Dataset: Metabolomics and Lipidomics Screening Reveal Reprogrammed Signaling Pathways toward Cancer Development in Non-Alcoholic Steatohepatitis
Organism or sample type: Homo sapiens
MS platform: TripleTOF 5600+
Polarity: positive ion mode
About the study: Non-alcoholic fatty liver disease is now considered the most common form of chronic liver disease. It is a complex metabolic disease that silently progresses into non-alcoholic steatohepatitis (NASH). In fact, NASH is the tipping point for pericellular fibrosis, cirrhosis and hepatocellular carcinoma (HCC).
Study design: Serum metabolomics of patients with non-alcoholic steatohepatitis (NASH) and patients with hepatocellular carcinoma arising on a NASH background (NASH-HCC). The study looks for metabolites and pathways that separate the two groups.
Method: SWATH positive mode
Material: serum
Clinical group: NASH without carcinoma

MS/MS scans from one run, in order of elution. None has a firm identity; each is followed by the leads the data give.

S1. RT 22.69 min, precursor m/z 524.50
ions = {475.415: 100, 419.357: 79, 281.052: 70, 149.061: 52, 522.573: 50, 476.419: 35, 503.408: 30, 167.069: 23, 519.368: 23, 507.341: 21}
Reads as siloxane background ion. This scan alone may not settle the call. Confidence 0.93.

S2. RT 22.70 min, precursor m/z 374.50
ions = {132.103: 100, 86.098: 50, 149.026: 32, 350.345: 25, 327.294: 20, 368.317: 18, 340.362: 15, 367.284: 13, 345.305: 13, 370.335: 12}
Reads as siloxane background ion. This scan alone may not settle the call. Confidence 0.93.

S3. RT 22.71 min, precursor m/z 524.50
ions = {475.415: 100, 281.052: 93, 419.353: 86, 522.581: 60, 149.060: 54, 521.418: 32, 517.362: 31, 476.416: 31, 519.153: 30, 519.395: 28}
Reads as siloxane background ion. This scan alone may not settle the call. Confidence 0.93.

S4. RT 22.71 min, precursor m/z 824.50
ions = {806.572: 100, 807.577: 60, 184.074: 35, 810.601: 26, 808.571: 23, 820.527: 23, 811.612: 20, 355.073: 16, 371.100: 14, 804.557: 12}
Reads as siloxane background ion. This scan alone may not settle the call. Confidence 0.93.

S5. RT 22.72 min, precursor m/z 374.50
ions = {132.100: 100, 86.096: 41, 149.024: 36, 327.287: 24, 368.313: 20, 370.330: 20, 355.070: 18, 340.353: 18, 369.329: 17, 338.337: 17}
Reads as siloxane background ion. This scan alone may not settle the call. Confidence 0.93.

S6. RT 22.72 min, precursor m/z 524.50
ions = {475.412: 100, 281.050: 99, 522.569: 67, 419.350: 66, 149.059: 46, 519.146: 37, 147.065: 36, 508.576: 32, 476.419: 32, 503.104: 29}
Reads as siloxane background ion. This scan alone may not settle the call. Confidence 0.93.

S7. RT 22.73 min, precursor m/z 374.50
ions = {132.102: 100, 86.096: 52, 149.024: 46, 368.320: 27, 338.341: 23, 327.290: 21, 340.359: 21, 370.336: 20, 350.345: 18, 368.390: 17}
Reads as siloxane background ion. This scan alone may not settle the call. Confidence 0.93.

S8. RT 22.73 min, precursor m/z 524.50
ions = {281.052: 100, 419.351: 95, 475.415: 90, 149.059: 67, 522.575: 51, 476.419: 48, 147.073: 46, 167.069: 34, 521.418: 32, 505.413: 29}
Reads as siloxane background ion. This scan alone may not settle the call. Confidence 0.93.

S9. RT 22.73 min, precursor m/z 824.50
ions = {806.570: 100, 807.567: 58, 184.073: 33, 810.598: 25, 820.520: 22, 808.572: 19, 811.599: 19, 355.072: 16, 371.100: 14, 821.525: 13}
Reads as siloxane background ion. This scan alone may not settle the call. Confidence 0.93.

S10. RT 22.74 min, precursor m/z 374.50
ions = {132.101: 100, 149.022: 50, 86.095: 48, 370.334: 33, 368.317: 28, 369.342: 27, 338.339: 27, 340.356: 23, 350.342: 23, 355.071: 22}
Reads as siloxane background ion. This scan alone may not settle the call. Confidence 0.93.

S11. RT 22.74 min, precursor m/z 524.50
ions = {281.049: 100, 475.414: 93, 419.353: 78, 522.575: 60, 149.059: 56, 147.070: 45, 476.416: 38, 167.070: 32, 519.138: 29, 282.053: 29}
Reads as siloxane background ion. This scan alone may not settle the call. Confidence 0.93.

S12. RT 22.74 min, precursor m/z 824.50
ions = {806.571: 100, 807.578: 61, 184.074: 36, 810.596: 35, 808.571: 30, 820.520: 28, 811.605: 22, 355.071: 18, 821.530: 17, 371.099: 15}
Reads as siloxane background ion. This scan alone may not settle the call. Confidence 0.93.

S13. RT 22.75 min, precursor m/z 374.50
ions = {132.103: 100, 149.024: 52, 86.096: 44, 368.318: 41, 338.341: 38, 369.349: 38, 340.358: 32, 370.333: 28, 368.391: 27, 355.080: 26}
Reads as siloxane background ion. This scan alone may not settle the call. Confidence 0.93.

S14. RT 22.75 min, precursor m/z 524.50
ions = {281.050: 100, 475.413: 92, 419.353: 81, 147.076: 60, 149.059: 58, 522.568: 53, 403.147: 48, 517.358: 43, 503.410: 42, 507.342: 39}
Reads as siloxane background ion. This scan alone may not settle the call. Confidence 0.93.

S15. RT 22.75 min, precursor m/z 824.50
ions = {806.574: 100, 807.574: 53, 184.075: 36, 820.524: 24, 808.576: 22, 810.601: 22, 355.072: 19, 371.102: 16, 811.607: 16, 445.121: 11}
Reads as siloxane background ion. This scan alone may not settle the call. Confidence 0.93.

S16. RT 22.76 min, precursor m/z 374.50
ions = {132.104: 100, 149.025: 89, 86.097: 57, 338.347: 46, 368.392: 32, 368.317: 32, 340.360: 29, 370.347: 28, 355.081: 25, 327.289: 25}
Reads as siloxane background ion. This scan alone may not settle the call. Confidence 0.93.

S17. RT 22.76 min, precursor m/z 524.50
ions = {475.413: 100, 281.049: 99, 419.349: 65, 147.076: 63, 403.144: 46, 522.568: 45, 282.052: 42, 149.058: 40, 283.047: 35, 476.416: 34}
Reads as siloxane background ion. This scan alone may not settle the call. Confidence 0.93.

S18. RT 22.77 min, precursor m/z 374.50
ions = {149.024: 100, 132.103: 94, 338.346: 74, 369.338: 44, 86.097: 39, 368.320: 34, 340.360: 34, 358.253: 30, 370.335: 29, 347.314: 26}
Reads as siloxane background ion. This scan alone may not settle the call. Confidence 0.93.

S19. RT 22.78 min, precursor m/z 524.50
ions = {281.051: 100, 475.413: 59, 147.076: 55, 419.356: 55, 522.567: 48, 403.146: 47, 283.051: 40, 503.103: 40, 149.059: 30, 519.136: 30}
Reads as siloxane background ion. This scan alone may not settle the call. Confidence 0.93.

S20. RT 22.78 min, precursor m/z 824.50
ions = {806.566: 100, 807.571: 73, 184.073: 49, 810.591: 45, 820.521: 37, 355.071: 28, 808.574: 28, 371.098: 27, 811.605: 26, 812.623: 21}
Reads as siloxane background ion. This scan alone may not settle the call. Confidence 0.93.

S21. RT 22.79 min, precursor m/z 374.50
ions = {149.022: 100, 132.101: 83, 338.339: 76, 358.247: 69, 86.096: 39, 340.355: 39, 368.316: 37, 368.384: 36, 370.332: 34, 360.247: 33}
Reads as siloxane background ion. This scan alone may not settle the call. Confidence 0.93.

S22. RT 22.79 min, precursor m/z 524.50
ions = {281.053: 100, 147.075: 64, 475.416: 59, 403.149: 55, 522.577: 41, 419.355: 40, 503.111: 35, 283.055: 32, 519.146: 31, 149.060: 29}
Reads as siloxane background ion. This scan alone may not settle the call. Confidence 0.93.

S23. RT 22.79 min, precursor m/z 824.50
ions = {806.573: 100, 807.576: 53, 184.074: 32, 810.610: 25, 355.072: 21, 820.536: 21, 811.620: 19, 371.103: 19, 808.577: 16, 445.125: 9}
Reads as siloxane background ion. This scan alone may not settle the call. Confidence 0.93.

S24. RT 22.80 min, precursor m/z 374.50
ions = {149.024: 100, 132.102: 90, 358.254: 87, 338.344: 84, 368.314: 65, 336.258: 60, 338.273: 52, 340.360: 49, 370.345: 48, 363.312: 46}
Reads as siloxane background ion. This scan alone may not settle the call. Confidence 0.93.

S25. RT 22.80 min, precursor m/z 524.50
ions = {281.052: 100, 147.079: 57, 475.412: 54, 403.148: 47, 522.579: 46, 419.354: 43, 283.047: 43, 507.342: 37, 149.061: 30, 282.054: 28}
Reads as siloxane background ion. This scan alone may not settle the call. Confidence 0.93.

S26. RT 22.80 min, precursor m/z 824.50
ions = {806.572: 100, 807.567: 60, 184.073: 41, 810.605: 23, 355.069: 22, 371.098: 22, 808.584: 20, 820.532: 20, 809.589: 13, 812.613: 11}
Reads as siloxane background ion. This scan alone may not settle the call. Confidence 0.93.

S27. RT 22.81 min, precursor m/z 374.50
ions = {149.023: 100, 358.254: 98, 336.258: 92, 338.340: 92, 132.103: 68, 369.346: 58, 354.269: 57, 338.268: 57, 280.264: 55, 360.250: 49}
Reads as siloxane background ion. This scan alone may not settle the call. Confidence 0.93.

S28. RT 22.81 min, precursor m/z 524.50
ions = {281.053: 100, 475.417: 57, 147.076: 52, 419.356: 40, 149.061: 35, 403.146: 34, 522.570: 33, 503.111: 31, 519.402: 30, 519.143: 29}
Reads as siloxane background ion. This scan alone may not settle the call. Confidence 0.93.

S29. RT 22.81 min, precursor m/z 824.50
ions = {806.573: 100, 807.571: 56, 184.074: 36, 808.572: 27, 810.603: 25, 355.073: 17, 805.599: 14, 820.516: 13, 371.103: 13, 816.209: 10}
Reads as siloxane background ion. This scan alone may not settle the call. Confidence 0.93.

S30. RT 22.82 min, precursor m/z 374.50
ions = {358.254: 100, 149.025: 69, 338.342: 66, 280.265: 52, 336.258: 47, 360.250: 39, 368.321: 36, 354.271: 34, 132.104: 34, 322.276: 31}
Reads as siloxane background ion. This scan alone may not settle the call. Confidence 0.93.

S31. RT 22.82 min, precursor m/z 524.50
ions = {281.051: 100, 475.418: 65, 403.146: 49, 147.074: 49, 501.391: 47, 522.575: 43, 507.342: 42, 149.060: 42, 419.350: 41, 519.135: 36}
Reads as siloxane background ion. This scan alone may not settle the call. Confidence 0.93.

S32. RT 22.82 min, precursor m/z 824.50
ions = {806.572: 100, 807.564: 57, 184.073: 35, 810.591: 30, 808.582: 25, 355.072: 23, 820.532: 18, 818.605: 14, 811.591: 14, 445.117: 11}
Reads as siloxane background ion. This scan alone may not settle the call. Confidence 0.93.

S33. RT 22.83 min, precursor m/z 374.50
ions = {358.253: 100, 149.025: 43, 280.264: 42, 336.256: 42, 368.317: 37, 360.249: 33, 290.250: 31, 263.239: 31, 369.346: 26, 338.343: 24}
Reads as siloxane background ion. This scan alone may not settle the call. Confidence 0.93.

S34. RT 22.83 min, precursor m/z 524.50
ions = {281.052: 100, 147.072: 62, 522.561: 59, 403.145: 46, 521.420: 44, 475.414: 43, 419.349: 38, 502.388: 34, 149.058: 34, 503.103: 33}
Reads as siloxane background ion. This scan alone may not settle the call. Confidence 0.93.
